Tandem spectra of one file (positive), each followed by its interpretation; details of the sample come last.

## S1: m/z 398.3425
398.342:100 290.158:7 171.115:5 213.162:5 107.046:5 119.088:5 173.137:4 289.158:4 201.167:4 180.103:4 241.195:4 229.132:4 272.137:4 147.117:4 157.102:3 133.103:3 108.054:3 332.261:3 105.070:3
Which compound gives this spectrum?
Best ion formula, uncertain: C27H44NO+. A better scan would help confirm this. Elutes at 295 s.

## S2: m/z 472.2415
345.144:100[C18H21N2O5+ (C7H13NO lost)] 347.161:46[C18H23N2O5+ (C7H11NO lost)] 180.102:42[C10H14NO2+] 287.138:33[C16H19N2O3+ (C9H15NO3 lost)] 472.242:32[precursor] 327.130:21 346.147:19 329.151:16 330.132:15[C18H20NO5+ (C7H14N2O lost)] 257.044:12[C14H9O5+] 412.222:11[C23H30N3O4+ (C2H4O2 lost)] 269.126:11 166.085:11 348.163:10 377.097:10 301.150:9 168.101:9[C9H14NO2+] 181.105:9 345.107:8[C17H17N2O6+ (C8H17N lost)] 328.140:7 241.131:7 302.141:7[C17H20NO4+ (C8H14N2O2 lost)] 286.135:7 126.089:7 315.164:7 469.294:6 133.100:6[C10H13+] 470.294:6 288.138:6[C15H18N3O3+ (C10H16O3 lost)] 145.100:6[C11H13+] 470.217:6 270.114:6[C16H16NO3+] 312.122:5 169.103:5[C13H13+] 285.123:5[C16H17N2O3+ (C9H17NO3 lost)] 275.125:5[C11H19N2O6+ (C14H15N lost)]
What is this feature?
Likely formula C25H33N3O6 ([M+H]+, ion C25H34N3O6+). Likely class: Tetrapyrroles and derivatives. A better scan would help confirm this. Estimated probability 0.84. Elutes at 260 s.

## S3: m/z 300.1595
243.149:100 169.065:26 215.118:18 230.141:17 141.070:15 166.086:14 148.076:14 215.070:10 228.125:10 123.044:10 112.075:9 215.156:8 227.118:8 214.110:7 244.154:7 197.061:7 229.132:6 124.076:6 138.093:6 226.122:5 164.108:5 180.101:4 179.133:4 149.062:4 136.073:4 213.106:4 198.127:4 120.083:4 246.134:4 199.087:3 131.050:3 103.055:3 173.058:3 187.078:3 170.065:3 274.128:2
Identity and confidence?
Best ion formula, uncertain: C18H22NO3+. Much of the strong signal is not assigned to this ion. Elutes at 285 s.

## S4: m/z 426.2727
301.189:100[C18H25N2O2+ (C7H11NO lost)] 426.272:52[precursor] 302.192:32 300.183:17 180.101:10[C10H14NO2+] 122.096:9[C8H12N+] 303.130:9 166.084:6 150.091:6[C9H12NO+] 126.095:6 303.192:6 83.085:6[C6H11+] 272.152:5 303.167:5 119.084:3 271.149:3 161.133:3 344.172:3 206.124:3 182.092:3 273.151:3 202.082:3 96.078:3 206.050:3 241.166:3 382.664:3 227.157:3 424.212:3 147.045:3 195.116:3 211.125:3 185.133:3 299.174:3 304.139:2 227.070:2 299.129:2
What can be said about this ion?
Best ion formula, uncertain: C25H36N3O3+. Estimated probability 0.69. Elutes at 262 s.

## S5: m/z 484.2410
359.158:100[C19H23N2O5+ (C7H11NO lost)] 331.163:27[C18H23N2O4+ (C8H11NO2 lost)] 358.148:26[C23H20NO3+ (C3H14N2O3 lost)] 180.100:26 360.162:26 271.142:15 164.072:13[C9H10NO2+] 166.087:12[C9H12NO2+] 168.102:10[C9H14NO2+] 152.071:9[C8H10NO2+] 299.139:9[C17H19N2O3+ (C9H15NO3 lost)] 301.154:8[C17H21N2O3+ (C9H13NO3 lost)] 126.091:7[C7H12NO+] 341.147:7[C19H21N2O4+ (C7H13NO2 lost)] 124.074:7[C7H10NO+] 148.074:7 330.152:7 357.145:6 136.075:6[C8H10NO+] 332.172:6 300.142:6[C14H22NO6+ (C12H12N2 lost)] 185.134:6[C14H17+] 481.264:6 342.150:6[C23H20NO2+ (C3H14N2O4 lost)] 83.087:5[C6H11+] 167.089:5 273.158:5 227.138:5[C11H19N2O3+] 482.231:5 194.080:5 259.146:5 314.161:4[C15H24NO6+ (C11H10N2 lost)] 409.177:4[C23H25N2O5+ (C3H9NO lost)] 91.052:4[C2H7N2O2+] 109.104:4 277.150:4
Best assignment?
The ion is C26H34N3O6+. Likely class: Tetrapyrroles and derivatives. A better scan would help confirm this. Estimated probability 0.96. Elutes at 263 s.

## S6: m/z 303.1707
243.149:100[C15H19N2O+ (C2H4O2 lost)] 303.169:22[precursor] 215.117:19[C13H15N2O+ (C4H8O2 lost)] 244.154:16 166.087:11[C9H12NO2+ (C8H11NO lost)] 230.141:11 228.125:11 229.133:10[C14H17N2O+ (C3H6O2 lost)] 148.076:10[C9H10NO+ (C8H13NO2 lost)] 227.120:9[C14H15N2O+ (C3H8O2 lost)] 180.102:7[C10H14NO2+ (C7H9NO lost)] 226.124:7[C15H16NO+ (C2H7NO2 lost)] 215.152:6 124.076:5[C7H10NO+ (C10H13NO2 lost)] 214.111:5 123.044:4 216.126:4 288.151:4 231.149:4 162.093:3 198.128:3 213.104:3 267.148:3 199.134:3 202.121:3 187.123:3 285.161:3 136.078:3 120.080:3 246.132:3 245.153:2 174.092:2 286.143:2 138.092:2
Best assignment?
Tentatively CCC1=C(C)C(=O)NC1=Cc1[nH]c(C)c(CCC(=O)O)c1C or a related isomer (C17H22N2O3, [M+H]+). Likely class: Tetrapyrroles and derivatives. Estimated probability 0.51. Elutes at 286 s.
Chance of each structure for C17H22N2O3 [M+H]+: CCC1=C(C)C(=O)NC1=Cc1[nH]c(C)c(CCC(=O)O)c1C, p=0.20; CCC1=C(CC)C(=Cc2[nH]cc(CCC(=O)O)c2C)NC1=O, p=0.04; CCC1=C(C)C(=O)NC1=Cc1cc(C)c(CCCC(=O)O)[nH]1, p=0.03; other, p=0.73

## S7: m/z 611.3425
301.154:100 168.102:55[C9H14NO2+] 302.157:39 293.186:32[C16H25N2O3+] 180.101:24[C10H14NO2+] 275.174:18 150.092:16[C9H12NO+] 305.151:13[C16H21N2O4+] 294.188:8 303.168:6 169.105:6 166.088:5[C9H12NO2+] 181.105:5 276.181:5[C13H26NO5+] 287.139:5[C16H19N2O3+] 108.081:5[C7H10N+] 126.091:4 304.174:4 273.160:3 484.233:3 466.230:3 120.080:3 301.114:2 233.161:2 306.155:2 148.074:2 129.103:2 609.344:2
Annotation?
Likely formula C33H46N4O7 ([M+H]+, ion C33H47N4O7+). A better scan would help confirm this. Estimated probability 0.78. Elutes at 287 s.

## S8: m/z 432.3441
414.334:100[C27H44NO2+ (H2O lost)] 415.336:32 432.344:18[precursor] 112.076:12[C6H10NO+] 161.132:6[C12H17+] 100.021:5 159.114:5 273.222:4 255.209:4 162.129:4 180.099:4 84.080:3 228.108:3 293.212:3 146.025:3 416.341:3 136.078:3 181.102:3 140.106:3 430.331:3 124.073:3 121.099:3 109.101:2 166.086:2 100.073:2 168.100:2 113.080:2 207.115:2 126.090:2 396.320:2
What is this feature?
Tentatively CC1CNC2C(C)C3C(CC4C5CCC6CC(O)CCC6(C)C5CCC43C)OC2(O)C1 or a related isomer (C27H45NO3, [M+H]+). Estimated probability 0.51. Elutes at 272 s.
Chance of each structure for C27H45NO3 [M+H]+: CC1CNC2C(C)C3C(CC4C5CCC6CC(O)CCC6(C)C5CCC43C)OC2(O)C1, p=0.35; CC1CNC2(CC1O)OC1CC3C4CCC5CC(O)CCC5(C)C4CCC3(C)C1C2C, p=0.06; Peimine, CC1CCC2N(C1)CC1C3CC4C(CC(O)C5CC(O)CCC54C)C3CCC1C2(C)O, p=0.03; other, p=0.56

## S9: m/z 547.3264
422.243:100[C25H32N3O3+ (C7H11NO lost)] 255.150:39[C16H19N2O+] 420.226:35[C25H30N3O3+ (C7H13NO lost)] 423.246:33 421.234:22[C27H33O4+ (C5H10N4 lost)] 547.325:20[precursor] 362.223:17[C23H28N3O+ (C9H15NO3 lost)] 377.246:10 545.310:7 348.207:7[C22H26N3O+ (C10H17NO3 lost)] 256.153:7 363.227:4 424.251:4 378.251:4 403.223:3 271.141:3 257.164:2 333.183:2
What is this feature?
Best ion formula, uncertain: C32H43N4O4+. Estimated probability 0.70. Elutes at 306 s.

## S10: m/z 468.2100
408.191:100[C23H26N3O4+ (C2H4O2 lost)] 468.210:77[precursor] 299.136:36 287.138:27[C16H19N2O3+ (C9H11NO3 lost)] 343.130:24[C18H19N2O5+ (C7H11NO lost)] 409.191:23 288.143:21[C13H22NO6+ (C12H8N2 lost)] 355.260:16 180.100:16 390.176:16 271.105:15 395.185:14[C24H27O5+ (CH3N3O lost)] 197.131:13 391.178:11 300.140:11 133.104:10 253.192:9 344.169:9 227.112:9 283.107:9[C16H15N2O3+ (C9H15NO3 lost)] 353.245:9 466.287:8 332.136:8 173.131:8[C13H17+] 147.115:7[C6H15N2O2+] 301.159:7[C22H21O+ (C3H9N3O5 lost)] 335.161:7 119.085:7[C9H11+] 145.101:7[C11H13+] 331.125:7 239.183:7 143.086:7[C11H11+] 166.087:7[C9H12NO2+] 466.192:7 175.076:7[C11H11O2+] 238.137:7
What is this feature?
Best ion formula, uncertain: C25H30N3O6+. A better scan would help confirm this. Estimated probability 0.64. Elutes at 280 s.

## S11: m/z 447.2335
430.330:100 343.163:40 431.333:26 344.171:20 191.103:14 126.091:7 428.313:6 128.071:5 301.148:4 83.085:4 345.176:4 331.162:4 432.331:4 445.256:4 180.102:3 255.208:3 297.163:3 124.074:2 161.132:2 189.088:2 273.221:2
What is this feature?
The ion is C23H36NaO7+. A better scan would help confirm this. Much of the strong signal is not assigned to this ion. Elutes at 260 s.

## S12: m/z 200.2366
200.236:100[precursor] 116.143:23[C7H18N+ (C6H12 lost)] 117.145:4
What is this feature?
The ion is C13H30N+. Likely class: Organonitrogen compounds. Estimated probability 1.00. Elutes at 273 s.

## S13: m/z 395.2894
330.242:100[C21H32NO2+ (CH7NO2 lost)] 359.267:78[C22H35N2O2+ (2 H2O lost)] 377.281:71[C22H37N2O3+ (H2O lost)] 151.075:54[C9H11O2+] 273.183:54[C13H25N2O4+ (C9H14 lost)] 147.079:48[C10H11O+] 245.189:46 163.075:41[C10H11O2+] 165.090:39[C10H13O2+] 360.260:39 157.102:37[C12H13+] 189.127:35[C13H17O+] 180.101:32[C10H14NO2+] 175.075:32[C11H11O2+] 331.242:31[C20H31N2O2+ (C2H8O2 lost)] 88.076:31[C4H10NO+] 171.117:31[C13H15+] 70.065:30[C4H8N+] 175.112:28[C12H15O+] 161.093:27[C6H13N2O3+] 133.099:26 164.076:26 93.071:25[C7H9+] 95.085:24[C7H11+] 145.103:24[C11H13+] 199.112:23[C14H15O+ (C8H24N2O3 lost)] 227.180:23 149.096:21[C10H13O+] 255.169:21[C13H23N2O3+ (C9H16O lost)] 126.089:20 129.072:20[C10H9+] 143.086:19[C11H11+] 379.290:19 135.079:19[C9H11O+] 123.116:19[C9H15+] 217.122:18[C14H17O2+ (C8H22N2O2 lost)]
What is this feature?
Best ion formula, uncertain: C22H39N2O4+. A better scan would help confirm this. Estimated probability 0.68. Elutes at 281 s.

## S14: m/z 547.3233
299.174:100 300.179:33 547.322:12 423.247:10[C29H31N2O+ (C3H12N2O3 lost)] 422.241:7[C25H32N3O3+ (C7H11NO lost)] 301.183:5 424.254:5
Identity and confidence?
Likely formula C32H42N4O4 ([M+H]+, ion C32H43N4O4+). Estimated probability 0.80. Elutes at 268 s.

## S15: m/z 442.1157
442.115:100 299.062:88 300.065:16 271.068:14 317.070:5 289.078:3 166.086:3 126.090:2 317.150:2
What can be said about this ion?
Likely Dolutegravir, CC1CCOC2Cn3cc(C(=O)NCc4ccc(F)cc4F)c(=O)c(O)c3C(=O)N12 (C20H19F2N3O5, [M+Na]+). Likely class: Pyridines and derivatives. Estimated probability 0.87. Elutes at 275 s.
Chance of each structure for C20H19F2N3O5 [M+Na]+: Dolutegravir, CC1CCOC2Cn3cc(C(=O)NCc4ccc(F)cc4F)c(=O)c(O)c3C(=O)N12, p=0.87; other, p=0.13

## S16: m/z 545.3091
162.112:100[C7H16NO3+] 421.233:20[C29H29N2O+ (C3H12N2O3 lost)] 163.116:13 483.214:13 422.243:11[C25H32N3O3+ (C7H9NO lost)] 420.227:11[C25H30N3O3+ (C7H11NO lost)] 423.246:5 424.257:5[C25H34N3O3+ (C7H7NO lost)] 381.182:5 545.307:4[precursor] 339.173:4 299.172:4 484.213:4 348.204:4 406.211:3 89.060:3 412.226:3 300.182:3 299.140:2 103.039:2 361.213:2 485.214:2 543.328:2 164.118:2
Best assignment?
Best ion formula, uncertain: C32H41N4O4+. A better scan would help confirm this. Estimated probability 0.80. Elutes at 301 s.

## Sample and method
Organism or sample type: Homo sapiens
MS platform: maXis
Preparation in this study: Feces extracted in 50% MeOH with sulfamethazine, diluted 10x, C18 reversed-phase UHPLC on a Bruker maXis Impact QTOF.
Sample metadata: extract: 50% methanol; method: C18 RP-UHPLC, Bruker maXis Impact; treatment: no buffer; clinical group: HIV infection with opioid and methamphetamine addiction; material: feces
Project: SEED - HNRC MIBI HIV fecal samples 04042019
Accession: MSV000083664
